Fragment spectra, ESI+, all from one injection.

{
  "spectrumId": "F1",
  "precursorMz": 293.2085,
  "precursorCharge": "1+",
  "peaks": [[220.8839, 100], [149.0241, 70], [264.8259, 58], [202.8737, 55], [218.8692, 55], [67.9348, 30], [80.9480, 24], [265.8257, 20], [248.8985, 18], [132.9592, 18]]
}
Likely inorganic or metal-containing ion. Confidence 0.80. Elutes at 14.7 min. CE 32.

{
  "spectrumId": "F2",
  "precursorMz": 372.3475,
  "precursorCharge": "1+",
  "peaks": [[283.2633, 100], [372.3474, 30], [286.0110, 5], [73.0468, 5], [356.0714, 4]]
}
[M]+ of C22H46NO3; probably 2-hexadecanoyloxyethyl-(2-hydroxyethyl)-dimethylazanium, CCCCCCCCCCCCCCCC(=O)OCC[N+](C)(C)CCO or a near isomer. Confidence 0.71. Elutes at 14.8 min. CE 32.
Peak assignments: 372.3474 precursor; 283.2633 C18H35O2+ loss of C4H11NO
Chance of each structure for C22H46NO3 [M]+: 2-hexadecanoyloxyethyl-(2-hydroxyethyl)-dimethylazanium, CCCCCCCCCCCCCCCC(=O)OCC[N+](C)(C)CCO 71%; other 29%

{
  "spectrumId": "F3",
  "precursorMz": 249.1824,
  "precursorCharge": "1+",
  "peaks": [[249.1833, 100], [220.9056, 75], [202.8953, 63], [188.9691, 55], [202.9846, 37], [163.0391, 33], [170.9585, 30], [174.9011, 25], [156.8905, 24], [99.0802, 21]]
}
Likely inorganic or metal-containing ion. Confidence 0.80. The spectrum may be mixed. Elutes at 14.8 min. CE 32.

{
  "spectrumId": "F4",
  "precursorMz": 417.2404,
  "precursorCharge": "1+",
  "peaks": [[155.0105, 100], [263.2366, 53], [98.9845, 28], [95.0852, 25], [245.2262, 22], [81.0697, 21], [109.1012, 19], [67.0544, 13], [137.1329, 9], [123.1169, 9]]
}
Best ion formula, uncertain: C21H38O6P+. Confidence 0.64. Elutes at 14.7 min. CE 32.
Peak assignments: 263.2366 C18H31O+ loss of C3H7O5P; 245.2262 C18H29+ loss of C3H9O6P; 155.0105 C3H8O5P+; 137.1329 C10H17+; 123.1169 C9H15+; 109.1012 C8H13+; 98.9845 H4O4P+; 95.0852 C7H11+; 81.0697 C6H9+; 67.0544 C5H7+
Chance of each structure for C21H37O6P [M+H]+: CPA(18:2(9Z,12Z)/0:0), CCCCCC=CCC=CCCCCCCCC(=O)OCC1COP(=O)(O)O1 43%; other 57%

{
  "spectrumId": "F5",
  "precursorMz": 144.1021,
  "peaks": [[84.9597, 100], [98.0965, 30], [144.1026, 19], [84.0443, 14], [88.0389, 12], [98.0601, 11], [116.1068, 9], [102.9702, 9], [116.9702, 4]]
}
Ion formula C7H14NO2+; adduct and structure open. Elutes at 14.8 min. CE 32.

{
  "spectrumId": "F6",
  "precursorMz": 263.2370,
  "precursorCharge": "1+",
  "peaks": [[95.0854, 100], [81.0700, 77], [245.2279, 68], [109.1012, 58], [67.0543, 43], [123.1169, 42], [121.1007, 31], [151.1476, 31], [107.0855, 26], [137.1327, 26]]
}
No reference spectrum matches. No formula scored well. Fragments with one fitting formula: 137.1327 C10H17+, 123.1169 C9H15+, 121.1007 C9H13+, 109.1012 C8H13+, 107.0855 C8H11+, 95.0854 C7H11+, 81.0700 C6H9+, 67.0543 C5H7+. The spectrum may be mixed. Elutes at 14.8 min. CE 32.

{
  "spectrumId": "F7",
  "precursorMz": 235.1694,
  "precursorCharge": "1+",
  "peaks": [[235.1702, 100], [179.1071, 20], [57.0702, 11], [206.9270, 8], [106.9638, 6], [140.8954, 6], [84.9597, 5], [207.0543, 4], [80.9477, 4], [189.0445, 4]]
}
Ion formula C15H23O2+; adduct and structure open. The spectrum may be mixed. Elutes at 14.7 min. CE 32.

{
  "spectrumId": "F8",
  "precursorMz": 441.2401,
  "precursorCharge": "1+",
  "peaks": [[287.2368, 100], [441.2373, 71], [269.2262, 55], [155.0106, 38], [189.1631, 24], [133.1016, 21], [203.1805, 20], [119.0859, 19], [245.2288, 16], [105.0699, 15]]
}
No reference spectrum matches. No formula scored well. Fragments with one fitting formula: 133.1016 C10H13+, 119.0859 C9H11+, 105.0699 C8H9+. Elutes at 14.7 min. CE 32.

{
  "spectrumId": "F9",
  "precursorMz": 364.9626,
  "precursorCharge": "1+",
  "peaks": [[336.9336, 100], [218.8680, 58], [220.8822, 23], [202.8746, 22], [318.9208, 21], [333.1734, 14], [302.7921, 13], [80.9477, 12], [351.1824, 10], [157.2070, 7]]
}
Likely inorganic or metal-containing ion. Confidence 0.80. Elutes at 14.8 min. CE 32.

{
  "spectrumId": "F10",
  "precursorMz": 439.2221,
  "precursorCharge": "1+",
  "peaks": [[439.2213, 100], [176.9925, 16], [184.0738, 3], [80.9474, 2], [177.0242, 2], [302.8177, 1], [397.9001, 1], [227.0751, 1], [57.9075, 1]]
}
Best ion formula, uncertain: C21H37NaO6P+. A better scan would help confirm this. Confidence 0.79. Elutes at 14.7 min. CE 32.
Peak assignments: 439.2213 precursor; 176.9925 C3H7NaO5P+

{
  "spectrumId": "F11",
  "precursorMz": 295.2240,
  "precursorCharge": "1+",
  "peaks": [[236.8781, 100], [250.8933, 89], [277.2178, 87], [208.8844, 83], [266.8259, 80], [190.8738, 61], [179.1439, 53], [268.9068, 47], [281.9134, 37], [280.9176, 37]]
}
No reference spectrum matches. No formula scored well. Elutes at 14.8 min. CE 32.

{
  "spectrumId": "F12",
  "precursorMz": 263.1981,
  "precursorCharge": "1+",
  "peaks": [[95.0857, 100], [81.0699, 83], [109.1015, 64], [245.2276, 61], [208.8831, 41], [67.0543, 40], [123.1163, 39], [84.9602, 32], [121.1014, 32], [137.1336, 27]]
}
Likely inorganic or metal-containing ion. A better scan would help confirm this. Confidence 0.78. The spectrum may be mixed. Elutes at 14.8 min. CE 32.

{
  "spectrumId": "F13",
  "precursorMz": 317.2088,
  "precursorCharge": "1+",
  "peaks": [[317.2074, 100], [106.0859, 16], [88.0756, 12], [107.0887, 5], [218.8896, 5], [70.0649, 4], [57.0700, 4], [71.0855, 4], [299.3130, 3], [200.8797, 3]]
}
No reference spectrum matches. No formula scored well. Fragments with one fitting formula: 106.0859 C4H12NO2+, 88.0756 C4H10NO+, 71.0855 C5H11+, 70.0649 C4H8N+, 57.0700 C4H9+. Commonly read as 70.0649 (proline immonium), though other structures fit. The spectrum may be mixed. Elutes at 14.8 min. CE 32.

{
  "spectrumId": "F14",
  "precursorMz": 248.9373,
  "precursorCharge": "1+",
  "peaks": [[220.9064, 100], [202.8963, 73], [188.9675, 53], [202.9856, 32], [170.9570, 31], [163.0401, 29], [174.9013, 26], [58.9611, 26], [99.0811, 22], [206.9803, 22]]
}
Likely inorganic or metal-containing ion. Confidence 0.80. The spectrum may be mixed. Elutes at 14.8 min. CE 32.

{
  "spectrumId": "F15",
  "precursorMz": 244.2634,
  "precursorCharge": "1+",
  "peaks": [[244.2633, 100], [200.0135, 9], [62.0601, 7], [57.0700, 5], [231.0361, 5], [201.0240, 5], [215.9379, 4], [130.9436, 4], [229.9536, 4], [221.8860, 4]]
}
Likely formula C15H33NO ([M+H]+, ion C15H34NO+). Elutes at 14.8 min. CE 32.

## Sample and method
MS platform: Thermo Q Exactive HF-X Orbitrap
Study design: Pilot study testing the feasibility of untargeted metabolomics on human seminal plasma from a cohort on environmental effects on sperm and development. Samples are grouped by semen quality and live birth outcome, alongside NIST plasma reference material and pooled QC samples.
Run type: pooled QC
Sample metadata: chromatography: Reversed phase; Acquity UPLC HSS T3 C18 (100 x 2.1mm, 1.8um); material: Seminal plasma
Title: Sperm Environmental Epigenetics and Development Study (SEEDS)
